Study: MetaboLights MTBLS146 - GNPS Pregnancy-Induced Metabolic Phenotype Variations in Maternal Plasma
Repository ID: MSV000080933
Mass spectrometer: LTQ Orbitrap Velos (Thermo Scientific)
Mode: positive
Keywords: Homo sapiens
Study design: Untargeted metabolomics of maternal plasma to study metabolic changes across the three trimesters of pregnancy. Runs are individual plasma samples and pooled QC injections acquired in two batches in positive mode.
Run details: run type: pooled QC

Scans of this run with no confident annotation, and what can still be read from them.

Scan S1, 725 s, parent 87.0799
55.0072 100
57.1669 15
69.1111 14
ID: Best ion formula, uncertain: C5H11O+. A better scan would help confirm this. Much of the strong signal is not assigned to this ion.

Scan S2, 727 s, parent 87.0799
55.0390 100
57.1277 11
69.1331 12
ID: Best ion formula, uncertain: C5H11O+. A better scan would help confirm this. Much of the strong signal is not assigned to this ion.

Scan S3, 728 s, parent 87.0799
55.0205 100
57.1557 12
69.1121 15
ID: Best ion formula, uncertain: C5H11O+. A better scan would help confirm this. Much of the strong signal is not assigned to this ion.

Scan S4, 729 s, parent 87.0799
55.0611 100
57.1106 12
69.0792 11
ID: Best ion formula, uncertain: C5H11O+. A better scan would help confirm this. Much of the strong signal is not assigned to this ion.

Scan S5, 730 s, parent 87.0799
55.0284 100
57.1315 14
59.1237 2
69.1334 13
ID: Ion formula C5H11O+; adduct and structure open. A better scan would help confirm this. Much of the strong signal is not assigned to this ion.

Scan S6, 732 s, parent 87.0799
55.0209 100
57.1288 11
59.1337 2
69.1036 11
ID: Best ion formula, uncertain: C5H11O+. A better scan would help confirm this. Much of the strong signal is not assigned to this ion.

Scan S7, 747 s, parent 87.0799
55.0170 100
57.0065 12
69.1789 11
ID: Best ion formula, uncertain: C5H11O+. A better scan would help confirm this. Much of the strong signal is not assigned to this ion.

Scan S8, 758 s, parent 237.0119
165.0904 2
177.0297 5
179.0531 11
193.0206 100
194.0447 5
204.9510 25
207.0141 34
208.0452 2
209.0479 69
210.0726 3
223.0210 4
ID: Likely inorganic or metal-containing ion. A better scan would help confirm this.
